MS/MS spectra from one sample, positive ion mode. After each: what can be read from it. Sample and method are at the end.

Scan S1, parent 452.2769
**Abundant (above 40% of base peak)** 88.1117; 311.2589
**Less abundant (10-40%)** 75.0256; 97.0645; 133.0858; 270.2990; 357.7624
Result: Fragments: 133.0858 C6H13O3+, 97.0645 C6H9O+, 88.1117 C5H14N+. Tentative composition C21H43NO7P+. The spectrum may be mixed. RT = 2.4 min Collision energy 30.

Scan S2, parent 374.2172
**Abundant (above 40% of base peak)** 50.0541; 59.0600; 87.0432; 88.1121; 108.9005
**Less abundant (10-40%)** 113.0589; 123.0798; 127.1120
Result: Tentative composition C18H32NO7+. A better scan would help confirm this. Estimated probability 0.74. The spectrum may be mixed. RT = 2.4 min Collision energy 30.

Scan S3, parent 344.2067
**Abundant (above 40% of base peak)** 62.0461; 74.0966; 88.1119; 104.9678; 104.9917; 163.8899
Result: Tentative composition C17H30NO6+. This ion alone may not settle the call. Some main peaks are unassigned, so the spectrum may be mixed. The spectrum may be mixed. RT = 2.4 min Collision energy 30.

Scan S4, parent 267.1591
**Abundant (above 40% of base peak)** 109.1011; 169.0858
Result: Ion formula C15H23O4+; adduct and structure open. A better scan would help confirm this. Estimated probability 0.94. The spectrum may be mixed. RT = 2.4 min Collision energy 30.

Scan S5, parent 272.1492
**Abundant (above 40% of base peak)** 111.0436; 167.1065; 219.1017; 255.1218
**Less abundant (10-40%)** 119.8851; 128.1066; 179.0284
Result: Losses from the precursor: NH3 to 255.1218. Fragment formulas: 255.1218 C13H19O5+, 167.1065 C10H15O2+, 111.0436 C6H7O2+. Tentative composition C13H22NO5+. Estimated probability 0.87. The spectrum may be mixed. RT = 2.4 min Collision energy 30.

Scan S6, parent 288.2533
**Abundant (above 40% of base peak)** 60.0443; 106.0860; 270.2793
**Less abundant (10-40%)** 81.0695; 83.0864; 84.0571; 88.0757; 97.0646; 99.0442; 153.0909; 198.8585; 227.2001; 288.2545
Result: Assigned ions: 106.0860 C4H12NO2+, 60.0443 C2H6NO+. Ion formula C16H34NO3+; adduct and structure open. Likely class: Fatty Acyls. Estimated probability 0.99. The spectrum may be mixed. RT = 2.4 min Collision energy 30.

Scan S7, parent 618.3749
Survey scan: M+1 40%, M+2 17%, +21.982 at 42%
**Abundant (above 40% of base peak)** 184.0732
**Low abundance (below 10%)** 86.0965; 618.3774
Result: Tentative composition C31H57NO9P+. Likely class: Glycerophospholipids. Estimated probability 0.63. RT = 2.4 min Collision energy 30.

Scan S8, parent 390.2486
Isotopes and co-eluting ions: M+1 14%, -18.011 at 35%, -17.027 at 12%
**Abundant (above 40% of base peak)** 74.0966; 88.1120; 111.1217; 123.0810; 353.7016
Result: Tentative composition C19H36NO7+. A better scan would help confirm this. Estimated probability 0.83. RT = 2.4 min Collision energy 30.

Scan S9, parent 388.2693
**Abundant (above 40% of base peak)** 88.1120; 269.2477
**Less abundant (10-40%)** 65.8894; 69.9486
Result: Tentative composition C20H38NO6+. A better scan would help confirm this. Estimated probability 0.69. The spectrum may be mixed. RT = 2.4 min Collision energy 30.

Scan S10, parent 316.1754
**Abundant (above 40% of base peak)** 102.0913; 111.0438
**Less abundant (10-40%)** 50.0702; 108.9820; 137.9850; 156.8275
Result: Tentative composition C15H26NO6+. A better scan would help confirm this. Estimated probability 0.87. The spectrum may be mixed. RT = 2.4 min Collision energy 30.

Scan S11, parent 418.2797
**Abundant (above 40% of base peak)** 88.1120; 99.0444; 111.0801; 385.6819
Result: Ion formula C21H40NO7+; adduct and structure open. A better scan would help confirm this. Estimated probability 0.90. The spectrum may be mixed. RT = 2.4 min Collision energy 30.

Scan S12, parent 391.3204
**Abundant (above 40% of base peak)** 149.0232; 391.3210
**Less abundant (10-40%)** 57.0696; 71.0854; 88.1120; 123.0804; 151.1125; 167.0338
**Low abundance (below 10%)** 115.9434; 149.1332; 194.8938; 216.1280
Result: Ion formula C25H43O3+; adduct and structure open. A better scan would help confirm this. The spectrum may be mixed. RT = 2.4 min Collision energy 30.

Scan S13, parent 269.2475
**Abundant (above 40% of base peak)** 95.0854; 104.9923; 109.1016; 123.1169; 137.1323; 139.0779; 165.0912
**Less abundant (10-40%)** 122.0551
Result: Assigned ions: 137.1323 C10H17+, 109.1016 C8H13+. Tentative composition C17H33O2+. Estimated probability 0.86. The spectrum may be mixed. RT = 2.4 min Collision energy 30.

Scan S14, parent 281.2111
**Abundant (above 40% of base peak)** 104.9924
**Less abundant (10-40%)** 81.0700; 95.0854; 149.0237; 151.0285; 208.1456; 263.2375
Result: Tentative composition C17H29O3+. This spectrum alone may not be enough to confirm it. Some main peaks are unassigned, so the spectrum may be mixed. The spectrum may be mixed. RT = 2.4 min Collision energy 30.

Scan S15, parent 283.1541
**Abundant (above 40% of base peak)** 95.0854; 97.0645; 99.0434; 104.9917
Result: Ion formula C15H23O5+; adduct and structure open. A better scan would help confirm this. Estimated probability 0.93. The spectrum may be mixed. RT = 2.4 min Collision energy 30.

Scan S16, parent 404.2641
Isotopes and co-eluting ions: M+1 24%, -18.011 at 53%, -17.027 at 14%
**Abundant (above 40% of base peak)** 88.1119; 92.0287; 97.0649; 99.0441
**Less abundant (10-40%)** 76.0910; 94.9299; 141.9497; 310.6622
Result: Tentative composition C20H38NO7+. A better scan would help confirm this. Estimated probability 0.89. RT = 2.4 min Collision energy 30.

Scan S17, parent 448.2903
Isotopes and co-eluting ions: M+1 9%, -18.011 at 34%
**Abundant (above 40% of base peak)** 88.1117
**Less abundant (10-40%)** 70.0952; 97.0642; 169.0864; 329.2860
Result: Fragments with one fitting formula: 97.0642 C6H9O+, 88.1117 C5H14N+. RT = 2.4 min Collision energy 30.

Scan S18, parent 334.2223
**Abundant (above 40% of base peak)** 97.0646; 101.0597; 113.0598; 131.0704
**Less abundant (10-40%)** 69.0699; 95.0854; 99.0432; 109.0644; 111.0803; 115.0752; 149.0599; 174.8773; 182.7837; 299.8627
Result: C16H32NO6+; most likely C16H28O6 as [M+NH4]+. No structure assigned. Estimated probability 0.74. The spectrum may be mixed. RT = 2.4 min Collision energy 30.

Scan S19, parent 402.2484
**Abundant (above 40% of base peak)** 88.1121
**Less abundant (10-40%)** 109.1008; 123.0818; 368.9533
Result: Tentative composition C20H36NO7+. A better scan would help confirm this. Estimated probability 0.80. The spectrum may be mixed. RT = 2.4 min Collision energy 30.

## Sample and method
Organism or sample type: Caenorhabditis elegans
MS platform: Thermo Orbitrap ID-X Tribrid
Genotype: osm-8(dr170) mutant
Method: positive mode lipidomics, C18
Material: whole worms (day 1 adults)
Medium: NGM plates with OP50, 51 mM NaCl
Time: day 1 adult
Run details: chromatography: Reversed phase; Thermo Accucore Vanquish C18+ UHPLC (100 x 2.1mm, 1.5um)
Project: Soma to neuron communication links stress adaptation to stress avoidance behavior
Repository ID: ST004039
